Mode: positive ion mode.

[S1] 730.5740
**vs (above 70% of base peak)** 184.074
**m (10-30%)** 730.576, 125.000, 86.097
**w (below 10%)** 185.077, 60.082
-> Composition C41H81NO7P+; not identified further. Class: Glycerophospholipids. A better scan would help confirm this. Confidence 0.90. Observed at 7.7 min.
Assigned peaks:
- 86.097 C5H12N+
- 125.000 C2H6O4P+
- 730.576 precursor

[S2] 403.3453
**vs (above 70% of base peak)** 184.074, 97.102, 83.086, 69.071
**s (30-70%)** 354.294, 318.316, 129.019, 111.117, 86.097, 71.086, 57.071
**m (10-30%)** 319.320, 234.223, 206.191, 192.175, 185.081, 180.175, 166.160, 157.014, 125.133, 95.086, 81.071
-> Low-mass fragments fit 166.160 C11H20N+, 125.133 C9H17+, 111.117 C8H15+, 97.102 C7H13+, 95.086 C7H11+, 86.097 C5H12N+, 83.086 C6H11+, 81.071 C6H9+, 71.086 C5H11+, 69.071 C5H9+, 57.071 C4H9+. Observed at 4.3 min.

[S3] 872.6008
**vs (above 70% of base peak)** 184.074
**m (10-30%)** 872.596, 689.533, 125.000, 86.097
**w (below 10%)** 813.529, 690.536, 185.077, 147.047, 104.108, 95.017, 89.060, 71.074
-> Low-mass fragments fit 89.060 C4H9O2+, 86.097 C5H12N+. Observed at 3.6 min.

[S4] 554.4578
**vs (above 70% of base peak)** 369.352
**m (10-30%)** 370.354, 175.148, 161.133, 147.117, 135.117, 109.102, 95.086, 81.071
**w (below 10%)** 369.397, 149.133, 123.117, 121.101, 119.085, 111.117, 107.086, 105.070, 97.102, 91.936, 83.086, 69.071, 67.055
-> Tentative composition C36H60NO3+. Confidence 0.70. Observed at 9.2 min.
Assigned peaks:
- 69.071 C5H9+
- 81.071 C6H9+
- 95.086 C7H11+
- 97.102 C7H13+
- 105.070 C8H9+
- 109.102 C8H13+
- 111.117 C8H15+
- 121.101 C9H13+
- 123.117 C9H15+
- 135.117 C10H15+
- 147.117 C11H15+
- 149.133 C11H17+
- 161.133 C12H17+
- 175.148 C13H19+
- 369.352 C27H45+

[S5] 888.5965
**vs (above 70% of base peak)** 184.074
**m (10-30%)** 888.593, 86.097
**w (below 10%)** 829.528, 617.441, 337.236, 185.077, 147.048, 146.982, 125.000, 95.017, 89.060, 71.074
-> Low-mass fragments fit 89.060 C4H9O2+, 86.097 C5H12N+. Observed at 3.6 min.

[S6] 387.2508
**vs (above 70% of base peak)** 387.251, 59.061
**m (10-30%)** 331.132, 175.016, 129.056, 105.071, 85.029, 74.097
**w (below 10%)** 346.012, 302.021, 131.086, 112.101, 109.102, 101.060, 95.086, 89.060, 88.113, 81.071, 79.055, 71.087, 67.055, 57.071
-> Low-mass fragments fit 129.056 C6H9O3+, 105.071 C8H9+, 95.086 C7H11+, 89.060 C4H9O2+, 88.113 C5H14N+, 85.029 C4H5O2+, 81.071 C6H9+, 74.097 C4H12N+, 71.087 C5H11+, 67.055 C5H7+, 59.061 C2H7N2+, 57.071 C4H9+. Observed at 1.4 min.

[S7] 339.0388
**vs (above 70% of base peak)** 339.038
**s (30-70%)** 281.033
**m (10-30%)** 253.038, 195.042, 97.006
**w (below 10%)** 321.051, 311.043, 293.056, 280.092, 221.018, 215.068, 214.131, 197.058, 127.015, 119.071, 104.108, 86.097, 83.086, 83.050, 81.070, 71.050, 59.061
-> Low-mass fragments fit 119.071 C5H11O3+, 104.108 C5H14NO+, 86.097 C5H12N+, 83.086 C6H11+, 83.050 C5H7O+, 81.070 C6H9+, 71.050 C4H7O+, 59.061 C2H7N2+. Possible markers: 104.108 (choline). Observed at 0.6 min.

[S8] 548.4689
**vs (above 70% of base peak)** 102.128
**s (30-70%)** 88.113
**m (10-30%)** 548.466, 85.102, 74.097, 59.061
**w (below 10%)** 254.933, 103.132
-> Low-mass fragments fit 102.128 C6H16N+, 88.113 C5H14N+, 85.102 C6H13+, 74.097 C4H12N+, 59.061 C2H7N2+. Observed at 4.6 min.

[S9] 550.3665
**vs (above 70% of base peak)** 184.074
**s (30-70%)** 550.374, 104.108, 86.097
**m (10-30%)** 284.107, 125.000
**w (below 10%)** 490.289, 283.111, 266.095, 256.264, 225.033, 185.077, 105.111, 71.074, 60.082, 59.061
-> Low-mass fragments fit 104.108 C5H14NO+, 86.097 C5H12N+, 60.082 C3H10N+, 59.061 C2H7N2+. Possible markers: 104.108 (choline). Observed at 2.2 min.

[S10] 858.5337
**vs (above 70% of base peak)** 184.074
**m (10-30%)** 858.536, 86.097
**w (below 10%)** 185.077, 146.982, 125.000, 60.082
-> Low-mass fragments fit 86.097 C5H12N+, 60.082 C3H10N+. Observed at 8.7 min.

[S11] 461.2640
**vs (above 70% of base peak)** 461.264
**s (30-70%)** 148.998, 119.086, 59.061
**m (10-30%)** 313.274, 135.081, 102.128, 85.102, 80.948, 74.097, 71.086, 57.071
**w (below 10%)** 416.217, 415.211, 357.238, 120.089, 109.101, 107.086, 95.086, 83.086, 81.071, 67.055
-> Tentatively CCCCCCCCCCCCCCCC(=O)OCC(O)COP(=O)(OC)OC or a related isomer (C21H43O7P, [M+Na]+). Confidence 0.51. Observed at 2.5 min.
Assigned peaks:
- 57.071 C4H9+
- 67.055 C5H7+
- 71.086 C5H11+
- 81.071 C6H9+
- 83.086 C6H11+
- 85.102 C6H13+
- 95.086 C7H11+
- 107.086 C8H11+
- 109.101 C8H13+
- 119.086 C9H11+
- 135.081 C9H11O+
- 148.998 C2H7NaO4P+
- 313.274 C19H37O3+
- 461.264 precursor
Possible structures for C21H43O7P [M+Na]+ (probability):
- CCCCCCCCCCCCCCCC(=O)OCC(O)COP(=O)(OC)OC: 0.41
- CCCCCCCCCCCCCCCC(=O)OCC(O)COP(=O)(O)OCC: 0.17
- none of these: 0.42

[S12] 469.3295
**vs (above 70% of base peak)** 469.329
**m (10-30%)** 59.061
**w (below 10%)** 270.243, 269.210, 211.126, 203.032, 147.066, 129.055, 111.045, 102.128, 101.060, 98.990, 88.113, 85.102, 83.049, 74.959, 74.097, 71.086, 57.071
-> Low-mass fragments fit 102.128 C6H16N+, 88.113 C5H14N+, 85.102 C6H13+, 74.097 C4H12N+, 71.086 C5H11+, 59.061 C2H7N2+, 57.071 C4H9+. Candidate ion formulas, none certain: C22H49N2O6S+ (score 0.09, explains 89%). Observed at 4.6 min.

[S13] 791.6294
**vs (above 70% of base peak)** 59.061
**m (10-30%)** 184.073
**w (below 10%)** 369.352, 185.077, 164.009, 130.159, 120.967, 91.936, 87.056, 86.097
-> Low-mass fragments fit 130.159 C8H20N+, 59.061 C2H7N2+. Observed at 9.5 min.

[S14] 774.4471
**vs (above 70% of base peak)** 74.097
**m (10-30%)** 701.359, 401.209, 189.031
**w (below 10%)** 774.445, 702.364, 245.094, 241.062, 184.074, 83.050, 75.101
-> Low-mass fragments fit 83.050 C5H7O+, 74.097 C4H12N+. Observed at 2.1 min.

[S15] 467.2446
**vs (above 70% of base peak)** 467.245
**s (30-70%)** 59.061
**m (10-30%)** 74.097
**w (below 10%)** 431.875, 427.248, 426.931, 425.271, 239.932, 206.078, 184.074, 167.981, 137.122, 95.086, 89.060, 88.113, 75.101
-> Low-mass fragments fit 95.086 C7H11+, 89.060 C4H9O2+, 88.113 C5H14N+, 74.097 C4H12N+, 59.061 C2H7N2+. Observed at 4.3 min.

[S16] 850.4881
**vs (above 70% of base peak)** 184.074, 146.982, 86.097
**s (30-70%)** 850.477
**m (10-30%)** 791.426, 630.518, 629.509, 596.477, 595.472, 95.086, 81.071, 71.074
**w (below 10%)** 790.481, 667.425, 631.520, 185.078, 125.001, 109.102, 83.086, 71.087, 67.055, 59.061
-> Low-mass fragments fit 109.102 C8H13+, 95.086 C7H11+, 86.097 C5H12N+, 81.071 C6H9+, 71.087 C5H11+, 67.055 C5H7+, 59.061 C2H7N2+. Observed at 6.8 min.

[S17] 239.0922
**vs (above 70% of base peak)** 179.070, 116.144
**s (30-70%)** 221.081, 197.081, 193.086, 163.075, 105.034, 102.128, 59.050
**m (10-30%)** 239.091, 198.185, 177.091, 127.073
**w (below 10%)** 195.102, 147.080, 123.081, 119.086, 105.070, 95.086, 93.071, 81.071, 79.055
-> Tentative composition C12H15O5+. Confidence 0.70. Observed at 0.8 min.
Assigned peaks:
- 59.050 C3H7O+
- 79.055 C6H7+
- 81.071 C6H9+
- 93.071 C7H9+
- 95.086 C7H11+
- 105.034 C7H5O+
- 105.070 C8H9+
- 119.086 C9H11+
- 123.081 C8H11O+
- 147.080 C10H11O+ (C2H4O4 lost)
- 163.075 C10H11O2+ (C2H4O3 lost)
- 177.091 C11H13O2+ (CH2O3 lost)
- 179.070 C10H11O3+ (C2H4O2 lost)
- 193.086 C11H13O3+ (CH2O2 lost)
- 195.102 C11H15O3+ (CO2 lost)
- 197.081 C10H13O4+ (C2H2O lost)
- 221.081 C12H13O4+ (H2O lost)
- 239.091 precursor

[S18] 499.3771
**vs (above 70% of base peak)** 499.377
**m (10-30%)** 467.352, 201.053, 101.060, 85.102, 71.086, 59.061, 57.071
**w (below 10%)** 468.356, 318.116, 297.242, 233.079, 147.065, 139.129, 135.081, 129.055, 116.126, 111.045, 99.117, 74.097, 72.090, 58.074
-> Precursor loses CH4O to 467.352. Low-mass fragments fit 99.117 C7H15+, 85.102 C6H13+, 74.097 C4H12N+, 71.086 C5H11+, 59.061 C2H7N2+, 57.071 C4H9+. Observed at 6.0 min.

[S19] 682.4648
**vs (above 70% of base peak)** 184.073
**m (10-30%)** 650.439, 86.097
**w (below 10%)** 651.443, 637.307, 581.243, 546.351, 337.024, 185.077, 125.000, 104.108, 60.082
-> Precursor loses CH4O to 650.439. Low-mass fragments fit 104.108 C5H14NO+, 86.097 C5H12N+. Observed at 2.3 min.

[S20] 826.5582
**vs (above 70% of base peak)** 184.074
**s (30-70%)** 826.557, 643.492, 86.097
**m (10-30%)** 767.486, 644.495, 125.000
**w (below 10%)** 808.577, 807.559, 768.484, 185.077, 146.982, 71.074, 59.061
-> Precursor loses C3H9N to 767.486. Low-mass fragments fit 86.097 C5H12N+. Observed at 4.2 min.

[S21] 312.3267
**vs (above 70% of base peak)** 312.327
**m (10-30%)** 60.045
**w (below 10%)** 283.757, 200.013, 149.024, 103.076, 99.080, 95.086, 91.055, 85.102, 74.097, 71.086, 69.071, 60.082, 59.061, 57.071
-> Tentatively N-octadecylacetamide, CCCCCCCCCCCCCCCCCCNC(C)=O or a related isomer (C20H41NO, [M+H]+). Confidence 0.67. Observed at 4.1 min.
Assigned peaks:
- 57.071 C4H9+
- 60.045 C2H6NO+
- 60.082 C3H10N+
- 71.086 C5H11+
- 95.086 C7H11+
- 312.327 precursor
Possible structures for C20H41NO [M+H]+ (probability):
- N-octadecylacetamide, CCCCCCCCCCCCCCCCCCNC(C)=O: 0.67
- none of these: 0.33

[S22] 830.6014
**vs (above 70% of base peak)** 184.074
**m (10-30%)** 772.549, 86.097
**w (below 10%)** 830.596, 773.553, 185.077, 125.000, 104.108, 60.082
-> Tentative composition C49H85NO7P+. Confidence 0.49. Observed at 4.5 min.
Assigned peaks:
- 86.097 C5H12N+
- 125.000 C2H6O4P+

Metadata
Source: Homo sapiens
Study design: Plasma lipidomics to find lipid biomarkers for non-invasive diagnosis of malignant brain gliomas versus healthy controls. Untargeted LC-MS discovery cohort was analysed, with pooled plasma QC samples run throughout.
Extract: chloroform/methanol (2:1)
Material: plasma
Title: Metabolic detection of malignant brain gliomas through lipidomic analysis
Tags: Malignant brain gliomas, Lipidomics
Repository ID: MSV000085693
